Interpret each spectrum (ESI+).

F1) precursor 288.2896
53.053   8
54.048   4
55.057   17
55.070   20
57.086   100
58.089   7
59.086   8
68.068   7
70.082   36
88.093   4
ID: The ion is C17H38NO2+. This scan alone may not settle the call. Much of the strong signal is not assigned to this ion. Retention 2.1 min.

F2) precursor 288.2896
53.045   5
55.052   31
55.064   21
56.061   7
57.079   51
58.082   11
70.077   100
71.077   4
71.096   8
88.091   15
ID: The ion is C17H38NO2+. This scan alone may not settle the call. Much of the strong signal is not assigned to this ion. Retention 2.1 min.

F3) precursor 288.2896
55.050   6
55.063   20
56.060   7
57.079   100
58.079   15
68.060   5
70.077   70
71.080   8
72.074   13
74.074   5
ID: Tentative composition C17H38NO2+. This scan alone may not settle the call. Much of the strong signal is not assigned to this ion. Retention 2.1 min.

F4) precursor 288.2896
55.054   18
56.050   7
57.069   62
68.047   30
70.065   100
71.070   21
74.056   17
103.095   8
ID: Tentative composition C17H38NO2+. Retention 2.1 min.
Assigned peaks: 55.054: C4H7+; 56.050: C3H6N+; 57.069: C4H9+; 70.065: C4H8N+
Chance of each structure for C17H34O2 [M+NH4]+: Isopropyl myristate, CCCCCCCCCCCCCC(=O)OC(C)C 0.09; Ethyl pentadecanoate, CCCCCCCCCCCCCCC(=O)OCC 0.03; none of these 0.88

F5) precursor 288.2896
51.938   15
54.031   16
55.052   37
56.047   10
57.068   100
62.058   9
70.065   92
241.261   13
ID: The ion is C17H38NO2+. This scan alone may not settle the call. Much of the strong signal is not assigned to this ion. Retention 2.1 min.

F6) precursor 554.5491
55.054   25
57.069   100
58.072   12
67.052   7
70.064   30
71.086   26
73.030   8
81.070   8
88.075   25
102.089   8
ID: Tentative composition C35H72NO3+. Retention 2.2 min.
Assigned peaks: 55.054: C4H7+; 57.069: C4H9+; 71.086: C5H11+; 73.030: C3H5O2+; 81.070: C6H9+

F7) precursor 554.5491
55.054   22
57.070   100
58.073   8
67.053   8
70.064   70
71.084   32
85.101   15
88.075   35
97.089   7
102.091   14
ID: Tentative composition C35H72NO3+. Retention 2.2 min.
Assigned peaks: 55.054: C4H7+; 57.070: C4H9+; 67.053: C5H7+; 71.084: C5H11+; 85.101: C6H13+

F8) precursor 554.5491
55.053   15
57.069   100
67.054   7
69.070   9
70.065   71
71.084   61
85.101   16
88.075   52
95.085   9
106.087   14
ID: Tentative composition C35H72NO3+. Retention 2.3 min.
Assigned peaks: 55.053: C4H7+; 57.069: C4H9+; 67.054: C5H7+; 69.070: C5H9+; 71.084: C5H11+; 85.101: C6H13+; 95.085: C7H11+

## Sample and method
Organism: Antarctic bacteria
Instrument: Agilent QTOF
Run details: medium: CGA
Dataset: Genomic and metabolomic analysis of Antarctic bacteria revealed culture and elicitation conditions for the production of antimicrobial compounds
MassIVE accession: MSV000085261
